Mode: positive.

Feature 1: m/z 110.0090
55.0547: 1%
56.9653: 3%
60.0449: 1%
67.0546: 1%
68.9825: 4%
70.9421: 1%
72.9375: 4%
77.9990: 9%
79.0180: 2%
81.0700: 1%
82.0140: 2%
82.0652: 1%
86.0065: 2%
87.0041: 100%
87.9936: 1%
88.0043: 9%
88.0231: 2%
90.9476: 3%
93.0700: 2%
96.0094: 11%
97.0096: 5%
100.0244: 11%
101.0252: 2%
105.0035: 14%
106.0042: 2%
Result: Probably not a sample metabolite as such: magnesium adduct ion, MgC3H4NO2+. (p = 0.94). Elutes at 3.2 min.

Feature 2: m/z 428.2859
52.0078: 3%
59.0496: 5% C3H7O+
73.0289: 10% C3H5O2+
85.0650: 15% C5H9O+
87.0442: 44% C4H7O2+
89.0598: 100% C4H9O2+
90.0630: 4%
92.9930: 3%
102.0674: 4%
103.0391: 9% C4H7O3+
112.9033: 3%
117.0913: 7% C6H13O2+
124.0814: 4%
129.0914: 20% C7H13O2+
129.9521: 3%
133.0863: 46% C6H13O3+
135.9674: 4%
173.1180: 6% C9H17O3+
177.1127: 15% C8H17O4+
208.9260: 4%
226.1100: 4%
226.7663: 4%
277.3097: 4%
280.7411: 4%
311.2481: 4%
314.9125: 5%
389.8962: 4%
411.2589: 6% C19H39O9+
Result: Tentatively C=CCOCCOCCOCCOCCOCCOCCOCCOCCO (C19H38O9, [M+NH4]+). Likely class: Organooxygen compounds. (p = 0.60). Elutes at 3.0 min.
Candidates for C19H38O9 [M+NH4]+, with the chance of each: 0.60 C=CCOCCOCCOCCOCCOCCOCCOCCOCCO; 0.05 C=C(C)OCCOCCOCCOCCOCCOCCOCCOCCO; 0.35 other

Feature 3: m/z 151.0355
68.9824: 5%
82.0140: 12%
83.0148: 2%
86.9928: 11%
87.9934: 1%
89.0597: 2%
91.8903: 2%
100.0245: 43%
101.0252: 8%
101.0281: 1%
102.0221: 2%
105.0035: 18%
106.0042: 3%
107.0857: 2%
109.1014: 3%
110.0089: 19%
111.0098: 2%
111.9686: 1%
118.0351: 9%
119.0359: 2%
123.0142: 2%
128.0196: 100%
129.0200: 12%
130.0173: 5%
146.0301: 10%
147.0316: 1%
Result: Probably not a sample metabolite as such: magnesium adduct ion, MgC5H7N2O2+. (p = 0.79). Elutes at 2.9 min.

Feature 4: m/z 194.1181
58.0656: 13% C3H8N+
82.9432: 3%
85.9454: 3%
89.0598: 11%
91.8895: 6%
93.0700: 3% C7H9+
102.0444: 3%
107.0494: 3% C7H7O+
107.0856: 3% C8H11+
109.9588: 3%
113.9639: 7%
125.9644: 3%
126.9723: 5%
130.0172: 5%
131.9514: 5%
133.0861: 3%
135.0444: 49% C8H7O2+
135.1172: 5% C10H15+
136.0477: 5%
141.9706: 3%
142.9783: 4%
149.0601: 8% C9H9O2+
149.9617: 8%
153.0915: 4% C9H13O2+
170.9734: 7%
172.9779: 9%
177.8123: 3%
194.1182: 100% C11H16NO2+ precursor
Result: Ion formula probably C11H16NO2+. (p = 0.66). Elutes at 2.8 min.
Candidates for C11H16NO2 [M]+, with the chance of each: 0.47 (3-carboxyphenyl)methyl-trimethylazanium, C[N+](C)(C)Cc1cccc(C(=O)O)c1; 0.05 (4-carboxyphenyl)methyl-trimethylazanium, C[N+](C)(C)Cc1ccc(C(=O)O)cc1; 0.48 other

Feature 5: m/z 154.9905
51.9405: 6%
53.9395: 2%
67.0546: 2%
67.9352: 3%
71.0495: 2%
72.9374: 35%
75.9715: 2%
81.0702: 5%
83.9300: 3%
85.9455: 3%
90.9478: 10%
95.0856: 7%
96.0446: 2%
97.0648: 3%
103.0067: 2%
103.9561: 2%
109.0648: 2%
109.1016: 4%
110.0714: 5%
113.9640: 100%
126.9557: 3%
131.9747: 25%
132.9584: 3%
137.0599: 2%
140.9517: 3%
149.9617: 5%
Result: Likely inorganic or metal-containing ion. (p = 0.80). Elutes at 2.8 min.

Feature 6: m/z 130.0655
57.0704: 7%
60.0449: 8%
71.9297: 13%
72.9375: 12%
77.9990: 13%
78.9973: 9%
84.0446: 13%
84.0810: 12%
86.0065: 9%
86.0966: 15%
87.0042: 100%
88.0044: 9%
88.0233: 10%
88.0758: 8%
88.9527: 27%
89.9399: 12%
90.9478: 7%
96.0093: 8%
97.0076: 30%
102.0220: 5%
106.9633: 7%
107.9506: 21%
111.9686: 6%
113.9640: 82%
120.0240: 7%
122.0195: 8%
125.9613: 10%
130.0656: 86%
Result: Ion formula probably C9H8N+. This ion alone may not settle the call. Much of the strong signal is not assigned to this ion. Elutes at 3.1 min.

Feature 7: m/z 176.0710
55.9204: 2%
55.9350: 3%
59.0497: 8%
63.9726: 2%
84.9852: 2%
88.0217: 5%
88.9684: 3%
89.0629: 2%
91.8884: 3%
91.8909: 5%
97.0073: 2%
106.9921: 5%
114.9719: 3%
125.0029: 15%
125.9612: 4%
128.9512: 16%
130.0656: 100% C9H8N+ indolylmethyl (quinolinium)
131.0689: 6%
131.9745: 5%
135.9458: 6%
146.9617: 10%
148.0190: 5%
158.0028: 5%
166.0289: 4%
176.0710: 12% C10H10NO2+ precursor
Result: Likely Indole-3-acetic acid, O=C(O)Cc1c[nH]c2ccccc12 (C10H9NO2, [M+H]+). Likely class: Indoles and derivatives. (p = 0.81). Elutes at 3.1 min.
Candidates for C10H9NO2 [M+H]+, with the chance of each: 0.81 Indole-3-acetic acid, O=C(O)Cc1c[nH]c2ccccc12; 0.19 other

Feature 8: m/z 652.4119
64.9887: 4%
73.0652: 5% C4H9O+
75.9304: 5%
87.0441: 11% C4H7O2+
89.0599: 100% C4H9O2+ (*CCOCCO)
91.8908: 10%
127.1083: 6%
131.1424: 5% C8H19O+
133.0863: 55% C6H13O3+ (*CCOCCOCCO)
177.1126: 9% C8H17O4+ (*CCOCCOCCOCCO)
240.1433: 6%
256.8678: 5%
299.2112: 5%
316.8150: 6%
329.8159: 5%
354.2886: 5%
362.7803: 6%
Result: Likely HO-PEG14-OH, OCCOCCOCCOCCOCCOCCOCCOCCOCCOCCOCCOCCOCCOCCO (C28H58O15, [M+NH4]+). This scan alone may not settle the call. (p = 0.71). Elutes at 2.8 min.
Candidates for C28H58O15 [M+NH4]+, with the chance of each: 0.71 HO-PEG14-OH, OCCOCCOCCOCCOCCOCCOCCOCCOCCOCCOCCOCCOCCOCCO; 0.29 other

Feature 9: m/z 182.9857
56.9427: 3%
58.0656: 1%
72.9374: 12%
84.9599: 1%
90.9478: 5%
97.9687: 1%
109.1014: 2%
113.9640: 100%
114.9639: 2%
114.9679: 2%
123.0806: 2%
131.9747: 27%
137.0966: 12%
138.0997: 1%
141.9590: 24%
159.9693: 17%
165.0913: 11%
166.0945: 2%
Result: Likely inorganic or metal-containing ion. (p = 0.80). Elutes at 2.8 min.

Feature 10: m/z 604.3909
55.0548: 3%
57.0705: 3%
67.0545: 3%
73.0651: 6% C4H9O+
85.0649: 22% C5H9O+
87.0442: 52% C4H7O2+
88.0476: 3%
89.0598: 100% C4H9O2+
90.0632: 4%
91.8907: 2%
117.0913: 8% C6H13O2+
123.9654: 2%
129.0913: 25% C7H13O2+
131.0706: 4%
133.0863: 48% C6H13O3+
173.1177: 12% C9H17O3+
177.1124: 10% C8H17O4+
195.8171: 2%
210.8294: 2%
211.0605: 2%
418.6952: 2%
453.8913: 3%
455.3952: 3%
Result: Tentatively C=CCOCCOCCOCCOCCOCCOCCOCCOCCOCCOCCOCCOCCO (C27H54O13, [M+NH4]+). Likely class: Organooxygen compounds. (p = 0.56). Elutes at 3.2 min.
Candidates for C27H54O13 [M+NH4]+, with the chance of each: 0.56 C=CCOCCOCCOCCOCCOCCOCCOCCOCCOCCOCCOCCOCCO; 0.44 other

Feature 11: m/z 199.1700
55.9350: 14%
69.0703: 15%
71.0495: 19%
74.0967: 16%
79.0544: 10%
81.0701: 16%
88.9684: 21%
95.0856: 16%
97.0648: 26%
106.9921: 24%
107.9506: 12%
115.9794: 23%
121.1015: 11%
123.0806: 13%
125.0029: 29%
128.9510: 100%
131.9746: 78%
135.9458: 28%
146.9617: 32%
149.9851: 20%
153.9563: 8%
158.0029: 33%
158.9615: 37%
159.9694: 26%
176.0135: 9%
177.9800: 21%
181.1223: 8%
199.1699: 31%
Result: C12H23O2+; most likely C12H22O2 as [M+H]+. No structure assigned. Much of the strong signal is not assigned to this ion. Elutes at 3.2 min.

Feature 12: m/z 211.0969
80.9480: 3%
95.0493: 2%
105.0337: 54% C7H5O+ benzoyl
106.0372: 3%
107.0857: 2%
149.0600: 100% C9H9O2+ (*CCOC(=O)c1ccccc1)
150.0631: 11%
Result: Likely 2-(2-Hydroxyethoxy)ethyl benzoate, O=C(OCCOCCO)c1ccccc1 (C11H14O4, [M+H]+). Likely class: Benzene and substituted derivatives. (p = 0.76). Elutes at 3.2 min.
Candidates for C11H14O4 [M+H]+, with the chance of each: 0.76 2-(2-Hydroxyethoxy)ethyl benzoate, O=C(OCCOCCO)c1ccccc1; 0.24 other

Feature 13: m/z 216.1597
69.0703: 12% C5H9+
79.0545: 8% C6H7+
80.9481: 38%
81.0700: 9% C6H9+
85.0649: 6% C5H9O+
90.9766: 13%
93.0307: 4%
93.0700: 8% C7H9+
95.0856: 5% C7H11+
97.0649: 14% C6H9O+
100.0757: 5% C5H10NO+
107.0857: 10% C8H11+
108.0339: 4%
121.1014: 7% C9H13+
123.0807: 9% C8H11O+
135.1173: 25% C10H15+
137.0599: 4%
145.1013: 4% C11H13+
152.1436: 29% C10H18N+
153.1277: 12% C10H17O+
163.1114: 7% C11H15O+
170.1543: 8% C10H20NO+
176.9723: 11%
180.1385: 9% C11H18NO+
181.1227: 6% C11H17O2+
181.1415: 4%
198.1495: 100% C11H20NO2+
199.1531: 13%
Result: C11H22NO3+; most likely C11H21NO3 as [M+H]+. No structure assigned. (p = 0.86). Elutes at 3.2 min.
Candidates for C11H21NO3 [M+H]+, with the chance of each: 0.17 11-amino-11-oxoundecanoic acid, NC(=O)CCCCCCCCCC(=O)O (in silico); 0.83 other

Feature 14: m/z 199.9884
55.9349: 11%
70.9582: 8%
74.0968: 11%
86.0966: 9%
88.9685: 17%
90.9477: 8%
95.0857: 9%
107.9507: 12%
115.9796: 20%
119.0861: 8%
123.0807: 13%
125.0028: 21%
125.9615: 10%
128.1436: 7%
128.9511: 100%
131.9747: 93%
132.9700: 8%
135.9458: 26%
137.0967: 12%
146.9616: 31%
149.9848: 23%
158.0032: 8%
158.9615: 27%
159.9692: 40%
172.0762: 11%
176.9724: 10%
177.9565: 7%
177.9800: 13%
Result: Likely inorganic or metal-containing ion. (p = 0.80). Elutes at 2.9 min.

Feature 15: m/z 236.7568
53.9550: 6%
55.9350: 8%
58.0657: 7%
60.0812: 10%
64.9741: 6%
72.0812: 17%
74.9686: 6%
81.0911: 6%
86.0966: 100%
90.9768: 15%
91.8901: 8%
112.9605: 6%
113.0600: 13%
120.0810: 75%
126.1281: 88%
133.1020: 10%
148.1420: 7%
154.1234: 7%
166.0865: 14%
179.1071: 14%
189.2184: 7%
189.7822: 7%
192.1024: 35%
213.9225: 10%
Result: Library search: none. No confident formula. Elutes at 2.8 min.

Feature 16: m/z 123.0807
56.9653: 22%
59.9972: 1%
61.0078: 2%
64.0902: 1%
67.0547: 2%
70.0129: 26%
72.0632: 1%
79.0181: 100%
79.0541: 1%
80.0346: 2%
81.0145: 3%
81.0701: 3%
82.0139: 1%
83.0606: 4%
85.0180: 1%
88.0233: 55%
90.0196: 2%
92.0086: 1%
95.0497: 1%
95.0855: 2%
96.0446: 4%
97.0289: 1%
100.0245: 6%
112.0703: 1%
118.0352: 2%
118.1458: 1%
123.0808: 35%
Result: C8H11O+; most likely C8H10O as [M+H]+. No structure assigned. Elutes at 3.1 min.

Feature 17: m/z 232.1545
51.0096: 5%
51.9160: 5%
57.0340: 6% C3H5O+
57.0885: 7%
60.9935: 6%
69.0702: 12% C5H9+
79.0546: 9% C6H7+
95.0857: 8% C7H11+
96.9218: 7%
97.0649: 100% C6H9O+
99.0442: 28% C5H7O2+
101.1278: 7%
109.1014: 8% C8H13+
111.0236: 7%
112.0501: 6%
115.0756: 9% C6H11O2+
123.0808: 25% C8H11O+
137.0968: 9% C9H13O+
157.0861: 19% C8H13O3+
164.9208: 14%
168.8055: 6%
196.1569: 6%
208.9558: 15%
215.1285: 11% C11H19O4+
Result: C11H22NO4+; most likely C11H18O4 as [M+NH4]+. No structure assigned. (p = 0.88). Elutes at 3.1 min.

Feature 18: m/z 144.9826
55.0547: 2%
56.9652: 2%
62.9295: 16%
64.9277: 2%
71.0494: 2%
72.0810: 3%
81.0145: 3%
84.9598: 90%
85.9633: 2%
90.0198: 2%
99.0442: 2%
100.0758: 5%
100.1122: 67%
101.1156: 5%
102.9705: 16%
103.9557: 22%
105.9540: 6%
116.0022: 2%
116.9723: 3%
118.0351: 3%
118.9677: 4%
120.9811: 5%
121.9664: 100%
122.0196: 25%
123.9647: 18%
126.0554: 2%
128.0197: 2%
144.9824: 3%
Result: Likely inorganic or metal-containing ion. (p = 0.80). Elutes at 3.2 min.

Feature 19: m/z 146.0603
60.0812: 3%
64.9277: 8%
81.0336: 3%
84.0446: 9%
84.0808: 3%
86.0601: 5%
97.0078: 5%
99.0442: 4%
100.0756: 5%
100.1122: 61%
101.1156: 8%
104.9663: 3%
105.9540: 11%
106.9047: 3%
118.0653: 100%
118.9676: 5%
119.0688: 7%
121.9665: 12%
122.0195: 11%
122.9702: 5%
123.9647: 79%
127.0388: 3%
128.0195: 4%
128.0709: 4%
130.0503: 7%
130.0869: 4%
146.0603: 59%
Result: The ion is C9H8NO+. Much of the strong signal is not assigned to this ion. Elutes at 2.9 min.
